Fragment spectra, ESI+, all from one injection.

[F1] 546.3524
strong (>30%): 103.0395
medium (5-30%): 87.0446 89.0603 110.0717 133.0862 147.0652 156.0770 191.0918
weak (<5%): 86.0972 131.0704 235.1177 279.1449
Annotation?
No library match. Formula: undetermined. Small ions: 156.0770 C6H10N3O2+, 110.0717 C5H8N3+, 103.0395 C4H7O3+, 89.0603 C4H9O2+, 87.0446 C4H7O2+. Eluted at 313 s.

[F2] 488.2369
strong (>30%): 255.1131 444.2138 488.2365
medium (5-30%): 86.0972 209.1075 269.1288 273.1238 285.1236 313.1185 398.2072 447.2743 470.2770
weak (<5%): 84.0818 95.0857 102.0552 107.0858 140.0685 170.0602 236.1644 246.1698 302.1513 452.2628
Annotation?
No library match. Formula: undetermined. Small ions: 102.0552 C4H8NO2+, 86.0972 C5H12N+, 84.0818 C5H10N+. Eluted at 314 s.

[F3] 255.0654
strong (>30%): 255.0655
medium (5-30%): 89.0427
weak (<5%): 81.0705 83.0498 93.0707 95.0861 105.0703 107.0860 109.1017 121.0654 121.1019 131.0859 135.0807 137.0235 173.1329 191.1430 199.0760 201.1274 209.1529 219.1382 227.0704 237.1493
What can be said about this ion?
Best ion formula, uncertain: C15H11O4+. Eluted at 314 s.

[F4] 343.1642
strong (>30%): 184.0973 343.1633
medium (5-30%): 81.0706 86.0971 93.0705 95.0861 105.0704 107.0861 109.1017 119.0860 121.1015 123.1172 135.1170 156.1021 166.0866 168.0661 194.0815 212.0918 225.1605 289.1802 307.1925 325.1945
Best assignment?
C17H24N2NaO4+; most likely C17H24N2O4 as [M+Na]+. No structure assigned. This ion alone may not settle the call. Eluted at 316 s.
Assigned peaks: m/z 81.0706 C6H9+; m/z 86.0971 C5H12N+; m/z 93.0705 C7H9+; m/z 95.0861 C7H11+; m/z 105.0704 C8H9+; m/z 107.0861 C8H11+; m/z 109.1017 C8H13+; m/z 119.0860 C9H11+; m/z 121.1015 C9H13+; m/z 123.1172 C9H15+; m/z 135.1170 C10H15+; m/z 156.1021 C8H14NO2+; m/z 166.0866 C9H12NO2+; m/z 168.0661 C8H10NO3+; m/z 184.0973 C9H14NO3+; m/z 194.0815 C10H12NO3+; m/z 212.0918 C10H14NO4+; m/z 225.1605 C12H21N2O2+; m/z 343.1633 precursor

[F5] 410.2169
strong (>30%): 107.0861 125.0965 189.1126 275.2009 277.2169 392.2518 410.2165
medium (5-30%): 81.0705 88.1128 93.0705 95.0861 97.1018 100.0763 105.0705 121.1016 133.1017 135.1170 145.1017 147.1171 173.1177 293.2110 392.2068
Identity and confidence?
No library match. Candidate ion formulas, none certain: C21H32NO7+ (score 0.86, explains 95%). The first would be C21H31NO7 as [M+H]+. If C21H32NO7+: assigned ions: 392.2068 C21H30NO6+, 293.2110 C18H29O3+, 277.2169 C18H29O2+, 275.2009 C18H27O2+, 189.1126 C9H17O4+, 173.1177 C9H17O3+, 147.1171 C11H15+, 145.1017 C11H13+, 135.1170 C10H15+, 133.1017 C10H13+, 125.0965 C8H13O+, 121.1016 C9H13+, 107.0861 C8H11+, 105.0705 C8H9+, 100.0763 C5H10NO+, 97.1018 C7H13+, 95.0861 C7H11+, 93.0705 C7H9+, 88.1128 C5H14N+, 81.0705 C6H9+. Losses from the precursor: H2O to 392.2068. Eluted at 316 s.

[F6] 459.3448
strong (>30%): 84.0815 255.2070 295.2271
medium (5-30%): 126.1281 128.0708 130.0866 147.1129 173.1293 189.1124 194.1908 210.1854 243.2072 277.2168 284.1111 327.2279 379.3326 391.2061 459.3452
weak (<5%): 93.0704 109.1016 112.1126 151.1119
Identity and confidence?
C24H47N2O6+; most likely C24H46N2O6 as [M+H]+. No structure assigned. Eluted at 320 s.
Assigned peaks: m/z 84.0815 C5H10N+; m/z 93.0704 C7H9+; m/z 109.1016 C8H13+; m/z 112.1126 C7H14N+; m/z 126.1281 C8H16N+; m/z 128.0708 C6H10NO2+; m/z 130.0866 C6H12NO2+; m/z 147.1129 C6H15N2O2+; m/z 151.1119 C10H15O+; m/z 173.1293 C8H17N2O2+; m/z 189.1124 C9H17O4+; m/z 194.1908 C13H24N+; m/z 210.1854 C13H24NO+; m/z 243.2072 C13H27N2O2+; m/z 255.2070 C14H27N2O2+; m/z 295.2271 C18H31O3+; m/z 327.2279 C17H31N2O4+; m/z 379.3326 C23H43N2O2+ (CH4O4 lost); m/z 459.3452 precursor

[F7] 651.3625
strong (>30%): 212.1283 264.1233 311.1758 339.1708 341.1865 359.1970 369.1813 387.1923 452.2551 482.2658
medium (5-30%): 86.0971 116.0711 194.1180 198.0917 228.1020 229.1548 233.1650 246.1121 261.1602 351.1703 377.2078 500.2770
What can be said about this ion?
Best ion formula, uncertain: C32H51N4O10+. Eluted at 320 s.
Assigned peaks: m/z 86.0971 C5H12N+; m/z 116.0711 C5H10NO2+; m/z 194.1180 C11H16NO2+; m/z 198.0917 C13H12NO+; m/z 212.1283 C11H18NO3+; m/z 228.1020 C14H14NO2+; m/z 229.1548 C11H21N2O3+; m/z 233.1650 C14H21N2O+; m/z 261.1602 C15H21N2O2+; m/z 264.1233 C14H18NO4+; m/z 311.1758 C19H23N2O2+; m/z 339.1708 C20H23N2O3+; m/z 341.1865 C20H25N2O3+; m/z 351.1703 C21H23N2O3+; m/z 359.1970 C20H27N2O4+; m/z 369.1813 C21H25N2O4+; m/z 377.2078 C20H29N2O5+; m/z 387.1923 C21H27N2O5+; m/z 500.2770 C27H38N3O6+

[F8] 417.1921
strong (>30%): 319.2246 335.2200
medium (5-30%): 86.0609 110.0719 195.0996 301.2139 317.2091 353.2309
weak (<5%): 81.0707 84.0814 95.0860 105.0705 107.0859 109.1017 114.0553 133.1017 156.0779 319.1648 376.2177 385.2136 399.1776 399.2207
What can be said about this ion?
C18H34NaO7S+; most likely C18H34O7S as [M+Na]+. No structure assigned. Eluted at 321 s.
Chance of each structure for C18H34O7S [M+Na]+: 8-(3-octyloxiran-2-yl)-8-sulfooctaneperoxoic acid, CCCCCCCCC1OC1C(CCCCCCC(=O)OO)S(=O)(=O)O: 0.05; 8-[3-(1-sulfooctyl)oxiran-2-yl]octaneperoxoic acid, CCCCCCCC(C1OC1CCCCCCCC(=O)OO)S(=O)(=O)O: 0.04; 10-hydroxy-11-(3-pentyloxiran-2-yl)-9-sulfoundecanoic acid, CCCCCC1OC1CC(O)C(CCCCCCCC(=O)O)S(=O)(=O)O: 0.03; CCCCCC(O)C=CC(O)C(CCCCCCCC(=O)O)S(=O)(=O)O (in silico): 0.03; something else: 0.85
Assigned peaks: m/z 81.0707 C6H9+; m/z 95.0860 C7H11+; m/z 105.0705 C8H9+; m/z 195.0996 C9H16NaO3+; m/z 319.2246 C18H32NaO3+ (H2O4S lost); m/z 335.2200 C18H32NaO4+ (H2O3S lost); m/z 353.2309 C18H34NaO5+ (O2S lost)

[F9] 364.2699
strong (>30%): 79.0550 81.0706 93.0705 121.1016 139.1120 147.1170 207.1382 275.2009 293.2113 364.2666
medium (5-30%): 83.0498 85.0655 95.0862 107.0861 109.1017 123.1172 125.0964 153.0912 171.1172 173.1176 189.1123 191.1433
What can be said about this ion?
Tentatively the lipid FA 18:1;O4 (C18H34O6, [M+NH4]+). Eluted at 321 s.
Assigned peaks: m/z 79.0550 C6H7+; m/z 81.0706 C6H9+; m/z 83.0498 C5H7O+; m/z 85.0655 C5H9O+; m/z 93.0705 C7H9+; m/z 95.0862 C7H11+; m/z 107.0861 C8H11+; m/z 109.1017 C8H13+; m/z 121.1016 C9H13+; m/z 123.1172 C9H15+; m/z 125.0964 C8H13O+; m/z 139.1120 C9H15O+; m/z 147.1170 C11H15+; m/z 153.0912 C9H13O2+; m/z 171.1172 C13H15+; m/z 173.1176 C9H17O3+; m/z 189.1123 C9H17O4+; m/z 191.1433 C13H19O+; m/z 275.2009 C18H27O2+ (H11NO4 lost); m/z 293.2113 C18H29O3+ (H9NO3 lost); m/z 364.2666 precursor

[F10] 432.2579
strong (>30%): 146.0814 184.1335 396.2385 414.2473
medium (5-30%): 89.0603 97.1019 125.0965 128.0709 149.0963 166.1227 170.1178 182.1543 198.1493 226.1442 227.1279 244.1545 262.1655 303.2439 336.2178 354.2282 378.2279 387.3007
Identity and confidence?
Best ion formula, uncertain: C19H39NNaO8+. This ion alone may not settle the call. Eluted at 322 s.
Assigned peaks: m/z 89.0603 C4H9O2+; m/z 97.1019 C7H13+; m/z 125.0965 C8H13O+; m/z 128.0709 C6H10NO2+; m/z 146.0814 C6H12NO3+; m/z 149.0963 C10H13O+; m/z 166.1227 C10H16NO+; m/z 170.1178 C9H16NO2+; m/z 182.1543 C11H20NO+; m/z 184.1335 C10H18NO2+; m/z 198.1493 C11H20NO2+; m/z 226.1442 C12H20NO3+; m/z 227.1279 C12H19O4+; m/z 244.1545 C12H22NO4+; m/z 262.1655 C12H24NO5+; m/z 336.2178 C19H30NO4+ (H9NaO4 lost); m/z 354.2282 C19H32NO5+ (H7NaO3 lost); m/z 414.2473 C19H37NNaO7+ (H2O lost)

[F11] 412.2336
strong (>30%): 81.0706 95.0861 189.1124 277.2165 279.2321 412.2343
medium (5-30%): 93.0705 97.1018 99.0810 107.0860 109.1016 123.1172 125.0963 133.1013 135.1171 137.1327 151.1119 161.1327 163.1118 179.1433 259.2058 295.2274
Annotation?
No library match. Candidate ion formulas, none certain: C21H34NO7+ (score 0.85, explains 100%). If C21H34NO7+: peaks explained: 295.2274 C18H31O3+, 279.2321 C18H31O2+, 277.2165 C18H29O2+, 259.2058 C18H27O+, 189.1124 C9H17O4+, 179.1433 C12H19O+, 163.1118 C11H15O+, 161.1327 C12H17+, 151.1119 C10H15O+, 137.1327 C10H17+, 135.1171 C10H15+, 133.1013 C10H13+, 125.0963 C8H13O+, 123.1172 C9H15+, 109.1016 C8H13+, 107.0860 C8H11+, 99.0810 C6H11O+, 97.1018 C7H13+, 95.0861 C7H11+, 93.0705 C7H9+, 81.0706 C6H9+. Eluted at 326 s.

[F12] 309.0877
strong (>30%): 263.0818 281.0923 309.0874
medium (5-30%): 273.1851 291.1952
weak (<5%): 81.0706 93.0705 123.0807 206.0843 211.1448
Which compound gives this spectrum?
[M+H]+ of C17H12N2O4, probably Flazin, O=C(O)c1cc2c([nH]c3ccccc32)c(-c2ccc(CO)o2)n1. Eluted at 326 s.
Chance of each structure for C17H12N2O4 [M+H]+: Flazin, O=C(O)c1cc2c([nH]c3ccccc32)c(-c2ccc(CO)o2)n1: 0.73; something else: 0.27
Assigned peaks: m/z 263.0818 C16H11N2O2+ (CH2O2 lost); m/z 281.0923 C16H13N2O3+ (CO lost); m/z 309.0874 precursor

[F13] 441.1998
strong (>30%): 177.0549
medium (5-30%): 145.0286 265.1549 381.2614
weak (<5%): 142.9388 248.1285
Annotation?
[M+H]+ of C24H28N2O6, probably Diferuloyl putrescine, COc1cc(C=CC(=O)NCCCCNC(=O)C=Cc2ccc(O)c(OC)c2)ccc1O. Class: Cinnamic acids and derivatives. Eluted at 326 s.
Chance of each structure for C24H28N2O6 [M+H]+: Diferuloyl putrescine, COc1cc(C=CC(=O)NCCCCNC(=O)C=Cc2ccc(O)c(OC)c2)ccc1O: 0.84; something else: 0.16
Assigned peaks: m/z 145.0286 C9H5O2+; m/z 177.0549 C10H9O3+ feruloyl acylium; m/z 265.1549 C14H21N2O3+

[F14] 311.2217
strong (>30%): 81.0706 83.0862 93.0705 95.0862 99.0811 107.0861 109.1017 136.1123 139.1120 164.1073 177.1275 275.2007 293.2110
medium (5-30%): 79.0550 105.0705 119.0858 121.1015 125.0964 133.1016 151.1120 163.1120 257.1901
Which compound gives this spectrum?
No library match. Formula: undetermined. Losses from the precursor: H2O to 293.2110, 2 H2O to 275.2007, 3 H2O to 257.1901. Small ions: 136.1123 C9H14N+, 133.1016 C10H13+, 125.0964 C8H13O+, 121.1015 C9H13+, 119.0858 C9H11+, 109.1017 C8H13+, 107.0861 C8H11+, 105.0705 C8H9+, 99.0811 C6H11O+, 95.0862 C7H11+, 93.0705 C7H9+, 83.0862 C6H11+, 81.0706 C6H9+, 79.0550 C6H7+. Eluted at 326 s.

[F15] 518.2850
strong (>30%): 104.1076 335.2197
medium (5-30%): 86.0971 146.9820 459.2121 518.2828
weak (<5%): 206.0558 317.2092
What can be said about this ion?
C23H46NNaO8P+; most likely C23H46NO8P as [M+Na]+. No structure assigned. Eluted at 327 s.
Assigned peaks: m/z 86.0971 C5H12N+; m/z 104.1076 C5H14NO+; m/z 146.9820 C2H5NaO4P+; m/z 335.2197 C18H32NaO4+; m/z 459.2121 C20H37NaO8P+ (C3H9N lost); m/z 518.2828 precursor

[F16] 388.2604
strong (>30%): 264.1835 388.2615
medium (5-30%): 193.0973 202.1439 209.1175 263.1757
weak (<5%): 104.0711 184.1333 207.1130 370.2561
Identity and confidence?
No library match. Candidate ion formulas, none certain: C22H34N3O3+ (score 0.47, explains 79%). Eluted at 327 s.

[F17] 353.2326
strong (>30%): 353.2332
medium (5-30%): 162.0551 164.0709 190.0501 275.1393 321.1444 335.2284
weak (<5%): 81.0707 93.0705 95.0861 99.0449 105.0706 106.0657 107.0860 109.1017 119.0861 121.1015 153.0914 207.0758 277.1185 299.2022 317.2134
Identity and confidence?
Ion formula C20H33O5+; adduct and structure open. A better scan would help confirm this. Eluted at 327 s.

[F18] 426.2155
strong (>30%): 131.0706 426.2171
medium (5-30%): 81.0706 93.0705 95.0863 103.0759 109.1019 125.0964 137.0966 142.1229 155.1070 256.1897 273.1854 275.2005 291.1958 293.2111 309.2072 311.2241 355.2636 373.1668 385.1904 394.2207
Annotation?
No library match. Formula: undetermined. Small ions: 137.0966 C9H13O+, 131.0706 C6H11O3+, 109.1019 C8H13+, 103.0759 C5H11O2+, 95.0863 C7H11+, 93.0705 C7H9+, 81.0706 C6H9+. Eluted at 328 s.

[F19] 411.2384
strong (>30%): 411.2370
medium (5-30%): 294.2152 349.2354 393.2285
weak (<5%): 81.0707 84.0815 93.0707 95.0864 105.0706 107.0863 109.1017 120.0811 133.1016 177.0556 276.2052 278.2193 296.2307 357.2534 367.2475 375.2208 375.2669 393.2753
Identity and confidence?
C22H35O7+; most likely C22H34O7 as [M+H]+. No structure assigned. Eluted at 329 s.
Chance of each structure for C22H34O7 [M+H]+: Mangromicin G, CCCC1C(O)=C2CCC3(CO)CC(C)C(O3)C(O)CC(C)C(=O)CC1OC2=O: 0.15; Mangromicin D, CCCC1C(O)=C2CCC3(C)CC(C)C(O3)C(O)CC(CO)C(=O)CC1OC2=O: 0.13; Mangromicin A, CCCC1C(O)=C2CCC3(C)CC(C)C(O3)C(O)C(O)C(C)C(=O)CC1OC2=O: 0.13; CCCC1C(=O)C2CCC3(C)CC(C)C(O3)C(O)C(O)C(C)C(=O)CC1OC2=O: 0.04; something else: 0.55
Assigned peaks: m/z 81.0707 C6H9+; m/z 93.0707 C7H9+; m/z 95.0864 C7H11+; m/z 105.0706 C8H9+; m/z 107.0863 C8H11+; m/z 109.1017 C8H13+; m/z 133.1016 C10H13+; m/z 177.0556 C10H9O3+; m/z 367.2475 C21H35O5+ (CO2 lost); m/z 393.2285 C22H33O6+ (H2O lost); m/z 411.2370 precursor

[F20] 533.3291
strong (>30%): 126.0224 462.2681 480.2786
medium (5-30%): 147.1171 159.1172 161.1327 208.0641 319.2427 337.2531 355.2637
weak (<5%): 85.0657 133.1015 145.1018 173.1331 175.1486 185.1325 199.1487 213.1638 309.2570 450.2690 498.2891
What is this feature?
[M+NH4]+ of C26H45NO7S; best candidate, uncertain: taurohyocholic acid, CC(CCC(=O)NCCS(=O)(=O)O)C1CCC2C3C(O)C(O)C4CC(O)CCC4(C)C3CCC12C. Class: Steroids and steroid derivatives. Eluted at 329 s.
Chance of each structure for C26H45NO7S [M+NH4]+: taurohyocholic acid, CC(CCC(=O)NCCS(=O)(=O)O)C1CCC2C3C(O)C(O)C4CC(O)CCC4(C)C3CCC12C: 0.67; CC(CCC(=O)NCCS(=O)(=O)O)C1CCC2C3(O)CCC4CC(O)CCC4(C)C3CC(O)C12C: 0.05; something else: 0.28
Assigned peaks: m/z 126.0224 C2H8NO3S+; m/z 147.1171 C11H15+; m/z 159.1172 C12H15+; m/z 161.1327 C12H17+; m/z 173.1331 C13H17+; m/z 199.1487 C15H19+; m/z 208.0641 C7H14NO4S+; m/z 213.1638 C16H21+; m/z 355.2637 C24H35O2+; m/z 462.2681 C26H40NO4S+ (H9NO3 lost); m/z 480.2786 C26H42NO5S+ (2 H2O + NH3 lost); m/z 498.2891 C26H44NO6S+ (H2O + NH3 lost)

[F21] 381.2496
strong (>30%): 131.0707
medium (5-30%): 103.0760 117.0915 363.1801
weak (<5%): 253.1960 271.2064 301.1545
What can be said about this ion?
Best ion formula, uncertain: C18H37O8+. Eluted at 329 s.
Chance of each structure for C18H36O8 [M+H]+: CC(O)COC(C)COC(C)COC(C)COC(C)COC(C)C(=O)O (in silico): 0.13; something else: 0.87
Assigned peaks: m/z 103.0760 C5H11O2+; m/z 117.0915 C6H13O2+; m/z 131.0707 C6H11O3+

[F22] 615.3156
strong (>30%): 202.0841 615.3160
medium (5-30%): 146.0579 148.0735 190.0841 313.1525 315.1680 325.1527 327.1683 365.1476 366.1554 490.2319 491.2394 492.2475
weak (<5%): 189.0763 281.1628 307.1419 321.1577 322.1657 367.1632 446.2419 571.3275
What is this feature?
[M+Na]+ of C33H44N4O6; best candidate, uncertain: Urobilinogen, CCC1=C(C)C(Cc2[nH]c(Cc3[nH]c(CC4NC(=O)C(C)=C4CC)c(C)c3CCC(=O)O)c(CCC(=O)O)c2C)NC1=O. Eluted at 331 s.
Chance of each structure for C33H44N4O6 [M+Na]+: Urobilinogen, CCC1=C(C)C(Cc2[nH]c(Cc3[nH]c(CC4NC(=O)C(C)=C4CC)c(C)c3CCC(=O)O)c(CCC(=O)O)c2C)NC1=O: 0.66; CCC1=C(C)C(Cc2[nH]c(Cc3[nH]c(CC4NC(=O)C(CC)=C4C)c(C)c3CCC(=O)O)c(CCC(=O)O)c2C)NC1=O: 0.08; something else: 0.26
Assigned peaks: m/z 146.0579 C7H9NNaO+; m/z 148.0735 C7H11NNaO+; m/z 189.0763 C8H13O5+; m/z 190.0841 C9H13NNaO2+; m/z 202.0841 C10H13NNaO2+; m/z 322.1657 C17H24NO5+; m/z 446.2419 C25H33N3NaO3+; m/z 490.2319 C26H33N3NaO5+; m/z 491.2394 C26H34N3NaO5+•; m/z 492.2475 C26H35N3NaO5+; m/z 571.3275 C32H44N4NaO4+ (CO2 lost); m/z 615.3160 precursor

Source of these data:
Species: Mus musculus
MS platform: Q Exactive
Study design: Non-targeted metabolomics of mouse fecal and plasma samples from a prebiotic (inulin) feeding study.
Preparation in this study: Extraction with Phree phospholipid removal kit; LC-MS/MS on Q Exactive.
This injection: material: feces; extract: Phree phospholipid removal kit; treatment: inulin prebiotic
Dataset: Plasma and Fecal Samples
Accession: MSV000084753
